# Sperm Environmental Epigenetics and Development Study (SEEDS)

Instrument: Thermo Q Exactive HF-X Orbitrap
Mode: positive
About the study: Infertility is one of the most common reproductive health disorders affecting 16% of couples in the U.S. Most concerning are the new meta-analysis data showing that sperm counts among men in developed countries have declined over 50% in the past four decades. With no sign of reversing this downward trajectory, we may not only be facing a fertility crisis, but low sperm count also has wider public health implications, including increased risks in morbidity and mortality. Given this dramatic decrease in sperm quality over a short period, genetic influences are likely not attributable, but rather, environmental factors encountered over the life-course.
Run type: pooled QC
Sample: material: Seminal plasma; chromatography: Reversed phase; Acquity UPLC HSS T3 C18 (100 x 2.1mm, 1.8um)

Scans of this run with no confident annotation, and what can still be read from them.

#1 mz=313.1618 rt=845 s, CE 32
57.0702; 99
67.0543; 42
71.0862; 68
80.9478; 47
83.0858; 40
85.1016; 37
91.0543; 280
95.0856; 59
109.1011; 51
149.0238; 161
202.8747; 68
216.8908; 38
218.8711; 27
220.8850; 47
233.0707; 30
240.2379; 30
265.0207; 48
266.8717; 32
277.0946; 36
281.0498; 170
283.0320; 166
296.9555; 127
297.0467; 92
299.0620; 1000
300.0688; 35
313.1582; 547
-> Fragments with one fitting formula: 109.1011 C8H13+, 95.0856 C7H11+, 91.0543 C7H7+, 71.0862 C5H11+, 57.0702 C4H9+. Possible markers: 91.0543 (benzyl or tropylium). The spectrum may be mixed.

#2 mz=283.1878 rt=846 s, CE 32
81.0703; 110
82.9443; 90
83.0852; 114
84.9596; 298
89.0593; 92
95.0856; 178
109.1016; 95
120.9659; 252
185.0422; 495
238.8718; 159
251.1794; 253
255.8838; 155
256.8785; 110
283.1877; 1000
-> Fragments with one fitting formula: 89.0593 C4H9O2+, 83.0852 C6H11+, 81.0703 C6H9+. Possible markers: 89.0593 (polyethylene glycol unit).

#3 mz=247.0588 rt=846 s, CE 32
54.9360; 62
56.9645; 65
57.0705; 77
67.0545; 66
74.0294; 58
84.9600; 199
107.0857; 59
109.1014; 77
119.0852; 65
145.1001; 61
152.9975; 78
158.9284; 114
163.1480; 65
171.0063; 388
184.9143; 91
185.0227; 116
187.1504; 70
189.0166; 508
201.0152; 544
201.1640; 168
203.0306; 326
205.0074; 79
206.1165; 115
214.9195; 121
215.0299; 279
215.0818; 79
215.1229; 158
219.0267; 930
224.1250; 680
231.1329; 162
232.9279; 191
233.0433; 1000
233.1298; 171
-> Losses from the precursor: C2H4 to 219.0267. Fragments with one fitting formula: 119.0852 C9H11+, 107.0857 C8H11+, 67.0545 C5H7+, 57.0705 C4H9+. The spectrum may be mixed.

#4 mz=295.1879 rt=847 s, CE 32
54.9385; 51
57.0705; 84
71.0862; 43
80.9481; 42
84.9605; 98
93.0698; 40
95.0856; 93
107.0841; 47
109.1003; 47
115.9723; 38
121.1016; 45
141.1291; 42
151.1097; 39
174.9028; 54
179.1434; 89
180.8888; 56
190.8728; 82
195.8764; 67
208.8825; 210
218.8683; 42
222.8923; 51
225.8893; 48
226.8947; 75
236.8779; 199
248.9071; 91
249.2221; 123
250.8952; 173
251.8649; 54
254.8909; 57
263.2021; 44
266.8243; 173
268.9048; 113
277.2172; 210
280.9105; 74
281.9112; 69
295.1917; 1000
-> Reads as inorganic or metal-containing ion.

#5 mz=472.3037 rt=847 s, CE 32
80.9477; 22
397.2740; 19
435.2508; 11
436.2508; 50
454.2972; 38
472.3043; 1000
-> Ion formula C26H43NNaO5+; adduct and structure open.

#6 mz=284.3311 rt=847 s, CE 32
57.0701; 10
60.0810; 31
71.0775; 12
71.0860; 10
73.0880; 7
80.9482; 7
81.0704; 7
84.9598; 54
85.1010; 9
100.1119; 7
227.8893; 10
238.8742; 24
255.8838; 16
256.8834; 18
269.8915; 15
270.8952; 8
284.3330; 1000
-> Fragments with one fitting formula: 100.1119 C6H14N+, 85.1010 C6H13+, 81.0704 C6H9+, 71.0860 C5H11+, 60.0810 C3H10N+, 57.0701 C4H9+.

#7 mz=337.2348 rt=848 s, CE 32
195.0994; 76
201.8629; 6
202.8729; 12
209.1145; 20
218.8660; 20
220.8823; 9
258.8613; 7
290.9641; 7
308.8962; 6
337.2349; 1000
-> C18H34NaO4+; most likely C18H34O4 as [M+Na]+. No structure assigned. This ion alone may not settle the call.
Assigned peaks: 337.2349: C18H34NaO4+ (precursor) | 209.1145: C10H18NaO3+ | 195.0994: C9H16NaO3+

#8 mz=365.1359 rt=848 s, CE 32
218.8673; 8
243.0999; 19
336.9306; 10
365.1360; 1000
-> Tentatively Di(propylene glycol) dibenzoate, CC(COCC(C)OC(=O)c1ccccc1)OC(=O)c1ccccc1 (C20H22O5, [M+Na]+). This ion alone may not settle the call.
Assigned peaks: 365.1360: C20H22NaO5+ (precursor) | 243.0999: C13H16NaO3+

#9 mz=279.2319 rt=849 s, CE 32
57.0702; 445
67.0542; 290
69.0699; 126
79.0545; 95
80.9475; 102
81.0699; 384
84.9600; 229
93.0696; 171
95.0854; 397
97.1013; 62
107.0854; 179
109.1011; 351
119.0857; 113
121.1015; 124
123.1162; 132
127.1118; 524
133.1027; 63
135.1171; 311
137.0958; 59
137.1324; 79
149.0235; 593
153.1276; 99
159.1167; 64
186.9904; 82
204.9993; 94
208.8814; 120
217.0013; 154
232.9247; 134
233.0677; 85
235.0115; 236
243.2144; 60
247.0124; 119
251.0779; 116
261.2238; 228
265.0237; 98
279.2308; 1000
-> Ion formula C18H31O2+; adduct and structure open.
Assigned peaks: 279.2308: C18H31O2+ (precursor) | 153.1276: C10H17O+ | 137.1324: C10H17+ | 137.0958: C9H13O+ | 135.1171: C10H15+ | 127.1118: C8H15O+ | 123.1162: C9H15+ | 121.1015: C9H13+ | 119.0857: C9H11+ | 109.1011: C8H13+ | 107.0854: C8H11+ | 97.1013: C7H13+ | 95.0854: C7H11+ | 93.0696: C7H9+ | 81.0699: C6H9+ | 79.0545: C6H7+ | 69.0699: C5H9+ | 67.0542: C5H7+ | 57.0702: C4H9+

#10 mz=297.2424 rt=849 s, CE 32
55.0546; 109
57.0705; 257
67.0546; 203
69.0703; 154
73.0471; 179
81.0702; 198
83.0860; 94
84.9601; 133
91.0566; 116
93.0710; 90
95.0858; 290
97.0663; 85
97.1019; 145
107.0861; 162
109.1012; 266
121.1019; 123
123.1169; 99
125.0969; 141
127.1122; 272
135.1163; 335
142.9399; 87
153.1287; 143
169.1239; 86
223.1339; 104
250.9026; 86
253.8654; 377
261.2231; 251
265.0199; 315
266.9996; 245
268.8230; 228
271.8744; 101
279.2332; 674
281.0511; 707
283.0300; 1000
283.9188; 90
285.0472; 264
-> Tentative composition C18H33O3+. The spectrum may be mixed.

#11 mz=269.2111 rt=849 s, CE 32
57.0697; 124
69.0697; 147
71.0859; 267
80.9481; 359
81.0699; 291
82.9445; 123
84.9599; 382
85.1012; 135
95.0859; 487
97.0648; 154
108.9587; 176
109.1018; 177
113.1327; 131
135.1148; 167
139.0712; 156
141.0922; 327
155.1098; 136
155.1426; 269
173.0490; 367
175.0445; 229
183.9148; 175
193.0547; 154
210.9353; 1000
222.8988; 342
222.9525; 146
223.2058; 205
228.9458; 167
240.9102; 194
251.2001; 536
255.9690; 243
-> Tentative composition C16H29O3+. Some main peaks are unassigned, so the spectrum may be mixed.

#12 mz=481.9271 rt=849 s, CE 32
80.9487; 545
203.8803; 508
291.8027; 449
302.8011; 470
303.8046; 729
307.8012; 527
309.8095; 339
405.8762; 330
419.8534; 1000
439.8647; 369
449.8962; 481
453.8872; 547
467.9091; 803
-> Reads as inorganic or metal-containing ion.

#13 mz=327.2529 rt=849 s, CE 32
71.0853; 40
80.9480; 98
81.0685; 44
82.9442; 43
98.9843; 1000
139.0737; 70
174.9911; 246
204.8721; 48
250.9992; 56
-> Tentative composition C19H35O4+. This spectrum alone may not be enough to confirm it. The spectrum may be mixed.

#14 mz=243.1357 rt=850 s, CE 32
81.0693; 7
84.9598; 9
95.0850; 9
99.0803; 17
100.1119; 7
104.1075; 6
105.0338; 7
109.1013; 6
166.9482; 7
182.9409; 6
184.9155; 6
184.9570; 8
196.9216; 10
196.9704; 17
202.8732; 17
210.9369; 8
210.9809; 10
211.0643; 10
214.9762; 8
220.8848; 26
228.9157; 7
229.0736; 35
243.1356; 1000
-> Ion formula C14H20NaO2+; adduct and structure open. This ion alone may not settle the call.

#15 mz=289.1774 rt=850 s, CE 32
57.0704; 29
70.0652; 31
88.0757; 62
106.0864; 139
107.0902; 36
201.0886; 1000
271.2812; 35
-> Fragments with one fitting formula: 106.0864 C4H12NO2+, 88.0757 C4H10NO+. The spectrum may be mixed.
